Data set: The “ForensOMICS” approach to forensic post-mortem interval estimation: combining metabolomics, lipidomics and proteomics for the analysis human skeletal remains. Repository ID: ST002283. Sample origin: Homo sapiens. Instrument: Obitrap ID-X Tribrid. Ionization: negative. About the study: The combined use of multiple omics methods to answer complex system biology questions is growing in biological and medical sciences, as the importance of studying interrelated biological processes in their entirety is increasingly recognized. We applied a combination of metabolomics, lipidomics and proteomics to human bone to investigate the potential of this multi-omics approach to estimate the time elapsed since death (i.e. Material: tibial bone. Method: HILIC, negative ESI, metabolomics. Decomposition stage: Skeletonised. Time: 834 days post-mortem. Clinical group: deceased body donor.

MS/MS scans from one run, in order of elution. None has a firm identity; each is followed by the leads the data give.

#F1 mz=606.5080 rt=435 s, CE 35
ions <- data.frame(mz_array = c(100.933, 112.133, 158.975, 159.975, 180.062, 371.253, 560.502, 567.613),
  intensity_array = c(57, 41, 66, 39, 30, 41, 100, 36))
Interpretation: Best ion formula, uncertain: C37H68NO5-. Some main peaks are unassigned, so the spectrum may be mixed. The spectrum may be mixed.

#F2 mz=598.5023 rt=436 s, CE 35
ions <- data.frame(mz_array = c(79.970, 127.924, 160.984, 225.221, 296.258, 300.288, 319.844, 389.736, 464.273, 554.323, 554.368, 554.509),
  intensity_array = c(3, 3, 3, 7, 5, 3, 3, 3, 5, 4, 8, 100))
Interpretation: Ion formula C35H68NO6-; adduct and structure open. Likely class: Sphingolipids. A better scan would help confirm this. Confidence 0.98.
Peak formulas, by exact mass: 554.509: C34H68NO4- (loss of CO2) | 296.258: C18H34NO2- | 225.221: C15H29O-

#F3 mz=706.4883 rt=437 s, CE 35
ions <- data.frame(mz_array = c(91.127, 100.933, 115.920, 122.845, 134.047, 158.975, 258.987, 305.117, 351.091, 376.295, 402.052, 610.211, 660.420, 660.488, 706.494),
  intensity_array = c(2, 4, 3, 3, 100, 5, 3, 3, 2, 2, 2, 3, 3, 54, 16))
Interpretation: Best ion formula, uncertain: C41H64N5O5-. Confidence 0.71.
Peak formulas, by exact mass: 706.494: C41H64N5O5- precursor | 660.488: C40H62N5O3- (loss of CH2O2) | 134.047: C5H4N5-

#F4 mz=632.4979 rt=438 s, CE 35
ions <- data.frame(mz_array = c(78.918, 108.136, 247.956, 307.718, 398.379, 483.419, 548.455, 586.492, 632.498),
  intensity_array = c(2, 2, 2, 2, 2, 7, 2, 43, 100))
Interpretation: Precursor loses CH2O2 to 586.492. Formula candidates: C37H66N3O5-, score 0.27; C42H66NO3-, score 0.09.

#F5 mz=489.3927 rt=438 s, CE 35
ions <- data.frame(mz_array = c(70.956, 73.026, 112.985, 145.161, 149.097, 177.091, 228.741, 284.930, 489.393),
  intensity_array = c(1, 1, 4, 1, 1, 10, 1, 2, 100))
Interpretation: Ion formula C31H53O4-; adduct and structure open. A better scan would help confirm this. Confidence 0.95.
Peak formulas, by exact mass: 489.393: C31H53O4- precursor | 177.091: C11H13O2- | 149.097: C10H13O-

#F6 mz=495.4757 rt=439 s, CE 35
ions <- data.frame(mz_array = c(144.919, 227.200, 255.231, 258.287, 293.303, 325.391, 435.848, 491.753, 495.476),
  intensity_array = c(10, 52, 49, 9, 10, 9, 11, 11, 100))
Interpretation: C32H63O3-; most likely C32H64O3 as [M-H]-. No structure assigned. Likely class: Fatty Acyls. A better scan would help confirm this. Confidence 0.86.
Ranked candidates for C32H64O3 [M-H]-: 12-hydroxyoctadecyl tetradecanoate, CCCCCCCCCCCCCC(=O)OCCCCCCCCCCCC(O)CCCCCC (5%) | 7-hydroxyoctadecyl tetradecanoate, CCCCCCCCCCCCCC(=O)OCCCCCCC(O)CCCCCCCCCCC (3%) | other (92%)
Peak formulas, by exact mass: 495.476: C32H63O3- precursor | 255.231: C16H31O2- | 227.200: C14H27O2-

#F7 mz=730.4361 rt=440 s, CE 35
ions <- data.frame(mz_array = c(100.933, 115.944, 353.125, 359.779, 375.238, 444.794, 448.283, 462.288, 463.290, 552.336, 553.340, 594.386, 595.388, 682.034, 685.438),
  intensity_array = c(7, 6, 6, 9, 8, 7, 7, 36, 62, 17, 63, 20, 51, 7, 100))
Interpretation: Formula candidates: C37H64NO13-, score 0.21.

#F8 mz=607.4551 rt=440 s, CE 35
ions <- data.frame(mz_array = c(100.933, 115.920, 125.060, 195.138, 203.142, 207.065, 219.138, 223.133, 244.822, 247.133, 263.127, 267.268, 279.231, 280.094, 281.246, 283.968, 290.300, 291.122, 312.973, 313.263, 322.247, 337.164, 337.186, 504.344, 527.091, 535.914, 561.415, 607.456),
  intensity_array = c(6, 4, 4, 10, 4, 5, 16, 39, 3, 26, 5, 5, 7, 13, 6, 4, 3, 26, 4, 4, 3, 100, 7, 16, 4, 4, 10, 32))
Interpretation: C36H63O7-; most likely C36H64O7 as [M-H]-. No structure assigned. Confidence 0.86.
Peak formulas, by exact mass: 607.456: C36H63O7- precursor | 561.415: C34H57O6- (loss of C2H6O) | 337.164: C18H25O6- | 291.122: C16H19O5- | 281.246: C18H33O2- | 279.231: C18H31O2- | 267.268: C18H35O- | 263.127: C15H19O4- | 247.133: C15H19O3- | 223.133: C13H19O3- | 219.138: C14H19O2- | 207.065: C11H11O4- | 203.142: C14H19O- | 195.138: C12H19O2-

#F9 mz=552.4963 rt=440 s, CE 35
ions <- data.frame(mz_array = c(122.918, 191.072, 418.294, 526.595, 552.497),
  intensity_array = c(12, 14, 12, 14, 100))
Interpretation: Ion formula C34H66NO4-; adduct and structure open. This ion alone may not settle the call.

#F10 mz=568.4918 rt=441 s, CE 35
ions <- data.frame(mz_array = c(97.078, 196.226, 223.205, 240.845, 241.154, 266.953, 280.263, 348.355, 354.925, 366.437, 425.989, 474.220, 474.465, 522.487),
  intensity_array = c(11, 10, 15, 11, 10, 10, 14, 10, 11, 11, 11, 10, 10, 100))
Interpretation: Best ion formula, uncertain: C34H66NO5-. Confidence 0.89.
Peak formulas, by exact mass: 522.487: C33H64NO3- (loss of CH2O2) | 474.465: C32H60NO- (loss of C2H6O4) | 280.263: C18H34NO- | 223.205: C15H27O-

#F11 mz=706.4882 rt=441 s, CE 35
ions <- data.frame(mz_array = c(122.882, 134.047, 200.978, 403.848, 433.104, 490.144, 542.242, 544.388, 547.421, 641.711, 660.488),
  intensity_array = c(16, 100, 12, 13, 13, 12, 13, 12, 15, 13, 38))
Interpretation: Best ion formula, uncertain: C41H64N5O5-. A better scan would help confirm this. Confidence 0.74.
Peak formulas, by exact mass: 660.488: C40H62N5O3- (loss of CH2O2) | 134.047: C5H4N5-

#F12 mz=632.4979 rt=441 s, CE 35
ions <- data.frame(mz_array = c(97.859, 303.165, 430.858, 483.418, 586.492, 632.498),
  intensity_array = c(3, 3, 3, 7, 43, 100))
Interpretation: Precursor loses CH2O2 to 586.492. Formula candidates: C35H71NO6P-, score 0.34.

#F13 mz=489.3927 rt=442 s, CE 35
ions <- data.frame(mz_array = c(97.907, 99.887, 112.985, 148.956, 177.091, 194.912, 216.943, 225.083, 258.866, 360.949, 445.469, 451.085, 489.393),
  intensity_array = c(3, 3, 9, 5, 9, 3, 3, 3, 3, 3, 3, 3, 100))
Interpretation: Best ion formula, uncertain: C31H53O4-. A better scan would help confirm this.

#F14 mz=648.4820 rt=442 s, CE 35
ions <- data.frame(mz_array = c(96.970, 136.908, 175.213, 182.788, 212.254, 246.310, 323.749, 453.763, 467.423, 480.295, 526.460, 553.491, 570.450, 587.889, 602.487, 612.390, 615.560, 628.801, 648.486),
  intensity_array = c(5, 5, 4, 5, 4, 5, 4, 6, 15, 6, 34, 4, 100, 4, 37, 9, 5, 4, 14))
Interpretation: Formula candidates: C38H66NO7-, score 0.46.

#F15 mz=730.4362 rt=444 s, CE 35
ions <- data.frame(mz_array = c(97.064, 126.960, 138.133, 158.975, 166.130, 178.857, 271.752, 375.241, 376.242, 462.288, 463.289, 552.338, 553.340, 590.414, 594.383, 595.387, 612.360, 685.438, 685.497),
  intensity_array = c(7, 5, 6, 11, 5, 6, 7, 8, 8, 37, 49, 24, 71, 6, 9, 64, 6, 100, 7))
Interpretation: Formula candidates: C37H64NO13-, score 0.47.

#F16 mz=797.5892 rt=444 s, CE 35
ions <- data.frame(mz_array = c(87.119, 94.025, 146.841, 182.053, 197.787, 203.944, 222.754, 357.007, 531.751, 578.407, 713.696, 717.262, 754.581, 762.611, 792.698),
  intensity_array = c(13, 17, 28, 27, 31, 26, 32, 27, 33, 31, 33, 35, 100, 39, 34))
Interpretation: Precursor loses HNCO to 754.581.

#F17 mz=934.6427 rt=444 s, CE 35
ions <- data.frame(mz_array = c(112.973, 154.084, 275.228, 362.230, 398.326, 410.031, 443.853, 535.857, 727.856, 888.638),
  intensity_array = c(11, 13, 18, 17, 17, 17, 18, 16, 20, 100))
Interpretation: Best ion formula, uncertain: C53H93NO10P-. A better scan would help confirm this. Confidence 0.72.
Peak formulas, by exact mass: 888.638: C52H91NO8P- (loss of CH2O2) | 398.326: C23H44NO4- | 362.230: C21H32NO4-

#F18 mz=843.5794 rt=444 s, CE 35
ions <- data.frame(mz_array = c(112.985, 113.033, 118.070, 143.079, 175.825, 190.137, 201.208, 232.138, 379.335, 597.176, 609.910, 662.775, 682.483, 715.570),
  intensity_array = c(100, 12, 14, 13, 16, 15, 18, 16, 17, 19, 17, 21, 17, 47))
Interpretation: Best ion formula, uncertain: C43H85N2NaO10P-. This ion alone may not settle the call. Confidence 0.89.
Peak formulas, by exact mass: 143.079: C4H12N2NaO2- | 113.033: C2H6N2NaO2- | 112.985: C2H2NaO4-

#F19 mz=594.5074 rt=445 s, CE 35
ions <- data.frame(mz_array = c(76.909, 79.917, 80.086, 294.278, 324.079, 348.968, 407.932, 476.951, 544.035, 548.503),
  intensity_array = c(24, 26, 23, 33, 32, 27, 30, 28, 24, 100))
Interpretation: Best ion formula, uncertain: C36H68NO5-.
